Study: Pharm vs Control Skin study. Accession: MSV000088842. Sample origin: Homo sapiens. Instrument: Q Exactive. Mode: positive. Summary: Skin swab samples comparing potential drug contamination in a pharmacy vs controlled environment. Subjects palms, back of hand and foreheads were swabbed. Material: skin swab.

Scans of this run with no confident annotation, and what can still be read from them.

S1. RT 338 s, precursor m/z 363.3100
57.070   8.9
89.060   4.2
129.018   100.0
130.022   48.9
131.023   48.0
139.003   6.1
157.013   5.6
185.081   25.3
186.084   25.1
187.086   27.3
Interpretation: Ion formula probably C20H43O5+. A better scan would help confirm this. Much of the strong signal is not assigned to this ion.

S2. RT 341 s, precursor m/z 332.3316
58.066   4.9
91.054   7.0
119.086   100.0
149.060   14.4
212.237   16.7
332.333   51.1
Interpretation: [M]+ of C23H42N; probably dodecyl-[(4-ethylphenyl)methyl]-dimethylazanium, CCCCCCCCCCCC[N+](C)(C)Cc1ccc(CC)cc1 or a near isomer. Confidence 0.71.
Candidates for C23H42N [M]+, with the chance of each: 0.71 dodecyl-[(4-ethylphenyl)methyl]-dimethylazanium, CCCCCCCCCCCC[N+](C)(C)Cc1ccc(CC)cc1; 0.29 other
Peaks: 332.333: precursor; 212.237: C14H30N+ loss of C9H12; 119.086: C9H11+; 91.054: C7H7+; 58.066: C3H8N+

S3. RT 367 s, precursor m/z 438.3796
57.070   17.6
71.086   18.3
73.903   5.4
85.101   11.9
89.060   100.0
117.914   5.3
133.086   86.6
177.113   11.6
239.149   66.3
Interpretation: C23H52NO6+; most likely C23H48O6 as [M+NH4]+. No structure assigned. Likely class: Organooxygen compounds. Confidence 0.88.
Candidates for C23H48O6 [M+NH4]+, with the chance of each: 0.13 2-[2-[2-[2-(2-tridecoxyethoxy)ethoxy]ethoxy]ethoxy]ethanol, CCCCCCCCCCCCCOCCOCCOCCOCCOCCO; 0.08 CCCCCCCCCCCC(C)OCCOCCOCCOCCOCCO (in silico); 0.03 CCCCCCCC(CCCCC)OCCOCCOCCOCCOCCO; 0.76 other
Peaks: 239.149: C10H23O6+ loss of C13H29N; 85.101: C6H13+; 71.086: C5H11+; 57.070: C4H9+

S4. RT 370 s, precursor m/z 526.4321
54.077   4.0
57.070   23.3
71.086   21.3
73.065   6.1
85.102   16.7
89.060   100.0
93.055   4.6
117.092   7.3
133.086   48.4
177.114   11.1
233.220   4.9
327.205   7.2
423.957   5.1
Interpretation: Tentatively CCCCCCCCCCCCCOCCOCCOCCOCCOCCOCCOCCO or a related isomer (C27H56O8, [M+NH4]+). Confidence 0.69.
Candidates for C27H56O8 [M+NH4]+, with the chance of each: 0.69 CCCCCCCCCCCCCOCCOCCOCCOCCOCCOCCOCCO; 0.04 CC(C)CCCCCCCCCCOCCOCCOCCOCCOCCOCCOCCO; 0.27 other
Peaks: 117.092: C6H13O2+; 93.055: C3H9O3+; 85.102: C6H13+; 73.065: C4H9O+; 71.086: C5H11+; 57.070: C4H9+

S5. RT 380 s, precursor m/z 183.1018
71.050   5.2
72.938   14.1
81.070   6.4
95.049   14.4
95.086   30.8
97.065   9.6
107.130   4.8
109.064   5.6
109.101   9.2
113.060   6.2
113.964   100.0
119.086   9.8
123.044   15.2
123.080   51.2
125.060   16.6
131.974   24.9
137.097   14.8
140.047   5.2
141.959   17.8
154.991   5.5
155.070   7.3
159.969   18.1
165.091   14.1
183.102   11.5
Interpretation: C10H15O3+; most likely C10H14O3 as [M+H]+. No structure assigned. Much of the strong signal is not assigned to this ion.

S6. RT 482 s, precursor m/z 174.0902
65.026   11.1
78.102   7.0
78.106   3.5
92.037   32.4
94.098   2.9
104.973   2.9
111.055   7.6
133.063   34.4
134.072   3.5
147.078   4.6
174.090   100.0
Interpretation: Neutral losses: HCN to 147.078. Low-mass fragments fit 134.072 C7H8N3+. No confident formula. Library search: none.

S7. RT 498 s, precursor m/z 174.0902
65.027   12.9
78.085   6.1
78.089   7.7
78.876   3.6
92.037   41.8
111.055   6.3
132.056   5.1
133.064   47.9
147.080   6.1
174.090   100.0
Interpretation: Neutral losses: HCN to 147.080. Low-mass fragments fit 132.056 C7H6N3+. No confident formula. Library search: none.

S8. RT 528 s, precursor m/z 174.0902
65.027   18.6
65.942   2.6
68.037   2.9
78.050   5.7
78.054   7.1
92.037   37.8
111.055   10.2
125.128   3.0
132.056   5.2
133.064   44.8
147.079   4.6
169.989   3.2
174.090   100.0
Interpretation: Neutral losses: HCN to 147.079. Low-mass fragments fit 132.056 C7H6N3+. No confident formula. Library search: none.

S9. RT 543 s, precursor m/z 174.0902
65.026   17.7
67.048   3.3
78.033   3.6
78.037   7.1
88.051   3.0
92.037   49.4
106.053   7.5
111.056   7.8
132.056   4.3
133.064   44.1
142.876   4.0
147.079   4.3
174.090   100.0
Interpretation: Low-mass fragments fit 132.056 C7H6N3+. No confident formula. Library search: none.

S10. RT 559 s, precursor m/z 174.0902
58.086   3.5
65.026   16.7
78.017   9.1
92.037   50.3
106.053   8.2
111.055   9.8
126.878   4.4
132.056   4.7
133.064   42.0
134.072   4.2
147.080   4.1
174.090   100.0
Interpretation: Low-mass fragments fit 147.080 C10H11O+, 134.072 C7H8N3+, 132.056 C7H6N3+. No confident formula. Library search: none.

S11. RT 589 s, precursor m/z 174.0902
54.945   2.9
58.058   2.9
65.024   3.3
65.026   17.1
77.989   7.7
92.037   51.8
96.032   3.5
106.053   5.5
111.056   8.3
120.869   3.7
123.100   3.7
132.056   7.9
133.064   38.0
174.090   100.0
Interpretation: Low-mass fragments fit 132.056 C7H6N3+. No confident formula. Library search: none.

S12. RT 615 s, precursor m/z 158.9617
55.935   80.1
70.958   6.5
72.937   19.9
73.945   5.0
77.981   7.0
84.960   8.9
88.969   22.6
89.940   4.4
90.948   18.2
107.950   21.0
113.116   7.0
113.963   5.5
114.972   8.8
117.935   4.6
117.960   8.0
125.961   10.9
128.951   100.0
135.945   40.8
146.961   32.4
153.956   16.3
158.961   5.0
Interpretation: Reads as inorganic or metal-containing ion. Confidence 0.80.

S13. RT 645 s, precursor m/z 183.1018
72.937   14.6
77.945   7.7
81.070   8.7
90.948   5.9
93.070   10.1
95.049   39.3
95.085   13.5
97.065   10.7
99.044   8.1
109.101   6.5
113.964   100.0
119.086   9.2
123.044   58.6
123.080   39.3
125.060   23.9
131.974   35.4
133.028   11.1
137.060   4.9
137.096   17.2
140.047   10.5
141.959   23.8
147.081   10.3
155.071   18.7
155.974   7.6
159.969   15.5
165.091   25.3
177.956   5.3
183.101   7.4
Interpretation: C10H15O3+; most likely C10H14O3 as [M+H]+. No structure assigned. Confidence 0.82.
Peaks: 183.101: precursor; 165.091: C10H13O2+ loss of H2O; 155.071: C8H11O3+ loss of C2H4; 147.081: C10H11O+ loss of 2 H2O; 140.047: C7H8O3+•; 137.096: C9H13O+ loss of CH2O2; 137.060: C8H9O2+ loss of C2H6O; 125.060: C7H9O2+ loss of C3H6O; 123.080: C8H11O+ loss of C2H4O2; 123.044: C7H7O2+ loss of C3H8O; 119.086: C9H11+ loss of CH2O2 + H2O; 109.101: C8H13+ loss of C2H2O3; 99.044: C5H7O2+ loss of C5H8O; 97.065: C6H9O+ loss of C4H6O2; 95.085: C7H11+ loss of C3H4O3; 95.049: C6H7O+ loss of C4H8O2; 93.070: C7H9+ loss of C3H6O3; 81.070: C6H9+ loss of C4H6O3

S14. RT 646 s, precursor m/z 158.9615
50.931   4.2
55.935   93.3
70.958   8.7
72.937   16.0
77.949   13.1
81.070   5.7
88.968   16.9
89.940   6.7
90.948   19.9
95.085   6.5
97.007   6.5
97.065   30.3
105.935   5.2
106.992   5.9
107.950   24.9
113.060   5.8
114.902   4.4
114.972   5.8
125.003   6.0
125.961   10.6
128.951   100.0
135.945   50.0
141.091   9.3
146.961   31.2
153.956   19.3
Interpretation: Reads as inorganic or metal-containing ion. Confidence 0.80.

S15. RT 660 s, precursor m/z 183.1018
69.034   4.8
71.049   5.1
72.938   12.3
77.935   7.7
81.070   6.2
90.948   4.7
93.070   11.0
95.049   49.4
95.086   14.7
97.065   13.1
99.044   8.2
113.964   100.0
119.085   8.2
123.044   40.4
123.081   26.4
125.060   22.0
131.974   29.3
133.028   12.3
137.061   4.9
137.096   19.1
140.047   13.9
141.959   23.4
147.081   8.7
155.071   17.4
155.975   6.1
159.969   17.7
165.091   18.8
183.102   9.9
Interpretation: C10H15O3+; most likely C10H14O3 as [M+H]+. No structure assigned. Confidence 0.82.
Peaks: 183.102: precursor; 165.091: C10H13O2+ loss of H2O; 155.071: C8H11O3+ loss of C2H4; 147.081: C10H11O+ loss of 2 H2O; 140.047: C7H8O3+•; 137.096: C9H13O+ loss of CH2O2; 137.061: C8H9O2+ loss of C2H6O; 125.060: C7H9O2+ loss of C3H6O; 123.081: C8H11O+ loss of C2H4O2; 123.044: C7H7O2+ loss of C3H8O; 119.085: C9H11+ loss of CH2O2 + H2O; 99.044: C5H7O2+ loss of C5H8O; 97.065: C6H9O+ loss of C4H6O2; 95.086: C7H11+ loss of C3H4O3; 95.049: C6H7O+ loss of C4H8O2; 93.070: C7H9+ loss of C3H6O3; 81.070: C6H9+ loss of C4H6O3; 71.049: C4H7O+ loss of C6H8O2; 69.034: C4H5O+ loss of C6H10O2
